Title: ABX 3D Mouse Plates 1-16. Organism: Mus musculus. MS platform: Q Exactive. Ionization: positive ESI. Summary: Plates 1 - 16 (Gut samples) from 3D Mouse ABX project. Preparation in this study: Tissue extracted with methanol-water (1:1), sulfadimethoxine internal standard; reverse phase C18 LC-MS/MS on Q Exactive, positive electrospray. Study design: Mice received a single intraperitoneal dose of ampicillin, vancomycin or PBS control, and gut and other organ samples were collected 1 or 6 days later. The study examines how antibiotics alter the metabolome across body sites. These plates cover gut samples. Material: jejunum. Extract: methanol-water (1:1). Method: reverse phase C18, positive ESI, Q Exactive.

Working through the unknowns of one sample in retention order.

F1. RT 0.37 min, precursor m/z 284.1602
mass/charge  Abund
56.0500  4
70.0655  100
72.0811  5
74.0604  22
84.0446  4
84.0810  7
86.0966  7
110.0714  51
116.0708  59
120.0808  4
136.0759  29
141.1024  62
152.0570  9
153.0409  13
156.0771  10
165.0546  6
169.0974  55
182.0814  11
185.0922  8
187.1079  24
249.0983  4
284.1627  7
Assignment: Main product ions: 141.1024 C7H13N2O+, 116.0708 C5H10NO2+, 70.0655 C4H8N+. [M+H]+ of C13H21N3O4; a weak lead is Pro-Ala-Pro, CC(NC(=O)C1CCCN1)C(=O)N1CCCC1C(=O)O or something close to it.
Chance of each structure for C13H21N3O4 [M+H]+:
  Pro-Ala-Pro, CC(NC(=O)C1CCCN1)C(=O)N1CCCC1C(=O)O: 0.66
  other: 0.34

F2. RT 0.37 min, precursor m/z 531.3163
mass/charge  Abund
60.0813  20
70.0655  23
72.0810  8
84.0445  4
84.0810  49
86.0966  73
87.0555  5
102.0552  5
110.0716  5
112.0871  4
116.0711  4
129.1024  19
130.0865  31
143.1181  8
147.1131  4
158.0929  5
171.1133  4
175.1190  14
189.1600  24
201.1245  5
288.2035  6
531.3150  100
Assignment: Ion formula probably C23H43N6O8+. This spectrum alone may not be enough to confirm it.

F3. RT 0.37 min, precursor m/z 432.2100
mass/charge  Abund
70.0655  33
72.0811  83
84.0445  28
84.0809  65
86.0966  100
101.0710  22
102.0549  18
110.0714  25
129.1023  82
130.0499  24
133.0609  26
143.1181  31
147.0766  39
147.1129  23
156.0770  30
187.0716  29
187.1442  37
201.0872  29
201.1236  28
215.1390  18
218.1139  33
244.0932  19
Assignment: Ion C17H30N5O8+, likely [M+H]+ of C17H29N5O8; structure open. A better scan would help confirm this.
Chance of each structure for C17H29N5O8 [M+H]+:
  CC(NC(=O)C(CCC(N)=O)NC(=O)C(N)CC(=O)O)C(=O)NC(C(=O)O)C(C)C (in silico): 0.12
  other: 0.88

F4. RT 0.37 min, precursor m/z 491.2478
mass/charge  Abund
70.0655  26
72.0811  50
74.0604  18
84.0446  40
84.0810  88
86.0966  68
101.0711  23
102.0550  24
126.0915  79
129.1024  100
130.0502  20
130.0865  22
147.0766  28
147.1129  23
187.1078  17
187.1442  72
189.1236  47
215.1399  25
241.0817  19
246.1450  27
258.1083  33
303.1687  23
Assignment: Small ions: 126.0915 C7H12NO+, 86.0966 C5H12N+, 84.0810 C5H10N+, 84.0446 C4H6NO+, 72.0811 C4H10N+. Tentative formulas, best first: C22H36N4NaO7+ (100% of fragment height).

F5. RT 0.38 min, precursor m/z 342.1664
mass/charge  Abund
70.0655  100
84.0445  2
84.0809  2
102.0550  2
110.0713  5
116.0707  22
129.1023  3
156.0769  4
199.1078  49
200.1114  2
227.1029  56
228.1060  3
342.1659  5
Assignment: Likely Pro-Glu-Pro, O=C(O)CCC(NC(=O)C1CCCN1)C(=O)N1CCCC1C(=O)O or a close isomer (C15H23N3O6, [M+H]+).
Chance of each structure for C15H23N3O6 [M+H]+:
  Pro-Glu-Pro, O=C(O)CCC(NC(=O)C1CCCN1)C(=O)N1CCCC1C(=O)O: 0.73
  other: 0.27

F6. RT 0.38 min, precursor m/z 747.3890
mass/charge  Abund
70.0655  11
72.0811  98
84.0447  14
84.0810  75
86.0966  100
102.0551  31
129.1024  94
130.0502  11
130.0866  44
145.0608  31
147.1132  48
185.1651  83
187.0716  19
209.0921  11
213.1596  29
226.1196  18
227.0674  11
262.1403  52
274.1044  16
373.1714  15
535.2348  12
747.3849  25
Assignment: [M+H]+ of C31H54N8O13; a weak lead is CC(C)CC(NC(=O)C(N)C(C)C)C(=O)NC(CO)C(=O)NCC(=O)NC(CCC(=O)O)C(=O)NC(CC(=O)O)C(=O)NC(CCCCN)C(=O)O or something close to it.
Chance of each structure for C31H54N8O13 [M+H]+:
  CC(C)CC(NC(=O)C(N)C(C)C)C(=O)NC(CO)C(=O)NCC(=O)NC(CCC(=O)O)C(=O)NC(CC(=O)O)C(=O)NC(CCCCN)C(=O)O: 0.33
  other: 0.67

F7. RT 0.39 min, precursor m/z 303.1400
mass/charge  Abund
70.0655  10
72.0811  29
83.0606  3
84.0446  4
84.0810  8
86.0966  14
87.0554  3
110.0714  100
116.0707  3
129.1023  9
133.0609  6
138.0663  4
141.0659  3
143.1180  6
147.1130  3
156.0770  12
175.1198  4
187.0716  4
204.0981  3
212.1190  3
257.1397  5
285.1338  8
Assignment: Small ions: 156.0770 C6H10N3O2+, 110.0714 C5H8N3+, 86.0966 C5H12N+, 72.0811 C4H10N+, 70.0655 C4H8N+.

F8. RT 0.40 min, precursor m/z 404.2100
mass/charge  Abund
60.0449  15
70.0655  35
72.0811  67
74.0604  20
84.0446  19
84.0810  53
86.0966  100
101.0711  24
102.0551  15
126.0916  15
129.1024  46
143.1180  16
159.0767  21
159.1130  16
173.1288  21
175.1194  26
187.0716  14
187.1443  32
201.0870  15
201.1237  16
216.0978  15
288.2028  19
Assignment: Small ions: 101.0711 C4H9N2O+, 86.0966 C5H12N+, 84.0810 C5H10N+, 72.0811 C4H10N+, 70.0655 C4H8N+.

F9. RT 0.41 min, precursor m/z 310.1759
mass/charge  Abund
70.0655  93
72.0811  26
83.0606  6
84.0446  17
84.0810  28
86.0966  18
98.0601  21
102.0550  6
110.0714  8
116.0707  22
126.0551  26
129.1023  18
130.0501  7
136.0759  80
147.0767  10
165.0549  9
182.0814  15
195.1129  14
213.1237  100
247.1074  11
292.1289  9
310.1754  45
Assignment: Likely Pro-Pro-Pro, O=C(O)C1CCCN1C(=O)C1CCCN1C(=O)C1CCCN1 or a close isomer (C15H23N3O4, [M+H]+).
Chance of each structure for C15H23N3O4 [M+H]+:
  Pro-Pro-Pro, O=C(O)C1CCCN1C(=O)C1CCCN1C(=O)C1CCCN1: 0.71
  other: 0.29

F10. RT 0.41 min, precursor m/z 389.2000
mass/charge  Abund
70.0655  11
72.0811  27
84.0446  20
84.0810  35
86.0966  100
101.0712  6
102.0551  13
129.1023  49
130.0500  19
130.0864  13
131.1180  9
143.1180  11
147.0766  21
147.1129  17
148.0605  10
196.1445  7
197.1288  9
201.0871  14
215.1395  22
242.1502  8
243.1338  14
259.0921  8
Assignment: Small ions: 147.0766 C5H11N2O3+, 86.0966 C5H12N+, 84.0810 C5H10N+, 84.0446 C4H6NO+, 72.0811 C4H10N+.

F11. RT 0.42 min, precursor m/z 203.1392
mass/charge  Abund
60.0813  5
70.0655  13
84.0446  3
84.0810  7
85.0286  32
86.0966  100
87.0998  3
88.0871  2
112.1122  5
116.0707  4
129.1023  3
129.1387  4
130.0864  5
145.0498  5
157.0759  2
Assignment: Ion C9H19N2O3+, likely [M+H]+ of C9H18N2O3; structure open. Likely class: Carboxylic acids and derivatives.

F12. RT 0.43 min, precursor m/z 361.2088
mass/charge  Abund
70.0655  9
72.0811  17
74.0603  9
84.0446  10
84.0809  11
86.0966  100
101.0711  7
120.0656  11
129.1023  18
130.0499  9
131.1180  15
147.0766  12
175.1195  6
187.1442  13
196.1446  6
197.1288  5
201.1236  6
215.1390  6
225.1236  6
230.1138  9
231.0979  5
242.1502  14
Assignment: [M+H]+ of C15H28N4O6; a weak lead is Leu-Gln-Thr, CC(C)CC(N)C(=O)NC(CCC(N)=O)C(=O)NC(C(=O)O)C(C)O or something close to it.
Chance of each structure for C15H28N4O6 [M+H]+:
  Leu-Gln-Thr, CC(C)CC(N)C(=O)NC(CCC(N)=O)C(=O)NC(C(=O)O)C(C)O: 0.33
  Leu-Thr-Gln, CC(C)CC(N)C(=O)NC(C(=O)NC(CCC(N)=O)C(=O)O)C(C)O: 0.05
  Ile-Gln-Thr, CCC(C)C(N)C(=O)NC(CCC(N)=O)C(=O)NC(C(=O)O)C(C)O: 0.05
  other: 0.57

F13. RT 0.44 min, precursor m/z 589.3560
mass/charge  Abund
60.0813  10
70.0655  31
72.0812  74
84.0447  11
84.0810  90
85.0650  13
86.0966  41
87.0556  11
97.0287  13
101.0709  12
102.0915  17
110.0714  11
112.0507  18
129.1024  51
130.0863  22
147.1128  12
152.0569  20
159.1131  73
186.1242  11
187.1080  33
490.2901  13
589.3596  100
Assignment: Ion formula probably C26H49N6O9+. This ion alone may not settle the call.

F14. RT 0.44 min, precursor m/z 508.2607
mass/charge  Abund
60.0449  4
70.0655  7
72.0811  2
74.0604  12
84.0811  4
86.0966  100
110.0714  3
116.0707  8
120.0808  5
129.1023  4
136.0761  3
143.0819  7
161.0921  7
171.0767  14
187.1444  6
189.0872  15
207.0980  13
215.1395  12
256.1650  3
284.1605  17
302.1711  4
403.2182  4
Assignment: Ion C20H38N5O10+, likely [M+H]+ of C20H37N5O10; structure open.

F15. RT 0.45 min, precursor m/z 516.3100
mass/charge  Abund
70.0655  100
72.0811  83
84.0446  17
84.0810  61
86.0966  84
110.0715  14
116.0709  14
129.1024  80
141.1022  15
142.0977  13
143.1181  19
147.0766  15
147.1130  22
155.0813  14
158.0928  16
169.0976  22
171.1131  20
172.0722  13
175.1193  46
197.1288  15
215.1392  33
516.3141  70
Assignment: Small ions: 169.0976 C8H13N2O2+, 86.0966 C5H12N+, 84.0810 C5H10N+, 72.0811 C4H10N+, 70.0655 C4H8N+. Tentative formulas, best first: C25H46N3O6S+ (94% of fragment height).

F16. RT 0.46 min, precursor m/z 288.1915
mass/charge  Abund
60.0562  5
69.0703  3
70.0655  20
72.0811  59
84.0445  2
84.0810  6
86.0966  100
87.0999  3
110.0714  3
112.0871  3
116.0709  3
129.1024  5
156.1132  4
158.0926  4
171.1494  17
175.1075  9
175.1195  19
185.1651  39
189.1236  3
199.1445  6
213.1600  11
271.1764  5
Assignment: Neutral losses: C2H5NO2 to 213.1600. [M+H]+ of C13H25N3O4; a weak lead is Ile-Val-Gly, CCC(C)C(N)C(=O)NC(C(=O)NCC(=O)O)C(C)C or something close to it.
Chance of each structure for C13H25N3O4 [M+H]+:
  Ile-Val-Gly, CCC(C)C(N)C(=O)NC(C(=O)NCC(=O)O)C(C)C: 0.43
  Val-Ile-Gly, CCC(C)C(NC(=O)C(N)C(C)C)C(=O)NCC(=O)O: 0.04
  other: 0.53

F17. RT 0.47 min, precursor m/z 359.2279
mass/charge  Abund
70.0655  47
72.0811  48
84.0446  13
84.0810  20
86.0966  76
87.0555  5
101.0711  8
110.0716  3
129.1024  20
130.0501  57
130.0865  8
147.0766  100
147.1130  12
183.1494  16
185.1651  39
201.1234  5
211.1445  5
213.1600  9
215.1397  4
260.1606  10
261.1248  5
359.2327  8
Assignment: Peaks explained: 147.0766 C5H11N2O3+, 130.0501 C5H8NO3+, 86.0966 C5H12N+, 72.0811 C4H10N+. [M+H]+ of C16H30N4O5; a weak lead is Leu-Val-Gln, CC(C)CC(N)C(=O)NC(C(=O)NC(CCC(N)=O)C(=O)O)C(C)C or something close to it.

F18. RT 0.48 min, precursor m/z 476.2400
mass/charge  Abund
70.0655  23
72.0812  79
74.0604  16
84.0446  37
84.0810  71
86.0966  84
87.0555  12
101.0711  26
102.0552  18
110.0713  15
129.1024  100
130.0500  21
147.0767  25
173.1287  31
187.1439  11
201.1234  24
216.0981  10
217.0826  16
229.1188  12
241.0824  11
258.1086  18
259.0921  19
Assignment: Small ions: 173.1287 C8H17N2O2+, 86.0966 C5H12N+, 84.0810 C5H10N+, 84.0446 C4H6NO+, 72.0812 C4H10N+. Tentative formulas, best first: C24H34N3O7+ (100% of fragment height).

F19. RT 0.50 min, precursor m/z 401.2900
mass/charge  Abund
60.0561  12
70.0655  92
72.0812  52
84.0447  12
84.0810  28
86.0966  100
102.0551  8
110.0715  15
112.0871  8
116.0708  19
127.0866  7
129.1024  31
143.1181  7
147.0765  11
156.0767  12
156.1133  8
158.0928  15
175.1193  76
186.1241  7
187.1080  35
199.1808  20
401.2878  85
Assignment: Small ions: 116.0708 C5H10NO2+, 86.0966 C5H12N+, 84.0810 C5H10N+, 72.0812 C4H10N+, 70.0655 C4H8N+. Tentative formulas, best first: C23H37N4O2+ (90% of fragment height).

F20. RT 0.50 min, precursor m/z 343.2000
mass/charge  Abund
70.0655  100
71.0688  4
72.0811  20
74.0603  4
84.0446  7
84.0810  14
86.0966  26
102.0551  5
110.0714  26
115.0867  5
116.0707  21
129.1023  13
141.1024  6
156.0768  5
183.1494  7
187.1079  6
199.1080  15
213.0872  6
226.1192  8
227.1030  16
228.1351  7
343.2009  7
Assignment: Small ions: 116.0707 C5H10NO2+, 110.0714 C5H8N3+, 86.0966 C5H12N+, 72.0811 C4H10N+, 70.0655 C4H8N+.

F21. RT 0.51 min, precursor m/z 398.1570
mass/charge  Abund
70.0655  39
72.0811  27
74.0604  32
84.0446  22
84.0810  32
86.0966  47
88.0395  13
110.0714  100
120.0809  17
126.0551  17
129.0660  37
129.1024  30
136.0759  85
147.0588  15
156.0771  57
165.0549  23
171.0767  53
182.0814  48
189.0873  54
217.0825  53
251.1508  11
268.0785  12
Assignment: Fragments: 217.0825 C8H13N2O5+, 189.0873 C7H13N2O4+, 171.0767 C7H11N2O3+, 156.0771 C6H10N3O2+, 136.0759 C8H10NO+, 110.0714 C5H8N3+. [M+H]+ of C17H23N3O8; a weak lead is Thr-Asp-Tyr, CC(O)C(N)C(=O)NC(CC(=O)O)C(=O)NC(Cc1ccc(O)cc1)C(=O)O or something close to it.
Chance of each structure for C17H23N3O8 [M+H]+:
  Thr-Asp-Tyr, CC(O)C(N)C(=O)NC(CC(=O)O)C(=O)NC(Cc1ccc(O)cc1)C(=O)O: 0.56
  other: 0.44

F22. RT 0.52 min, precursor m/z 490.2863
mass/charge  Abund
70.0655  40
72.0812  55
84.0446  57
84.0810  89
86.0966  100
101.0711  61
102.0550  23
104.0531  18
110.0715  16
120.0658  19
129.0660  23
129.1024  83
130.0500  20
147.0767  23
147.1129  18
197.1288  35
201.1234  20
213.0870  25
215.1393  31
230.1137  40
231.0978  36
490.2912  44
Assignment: Ion formula probably C21H40N5O8+. A better scan would help confirm this.
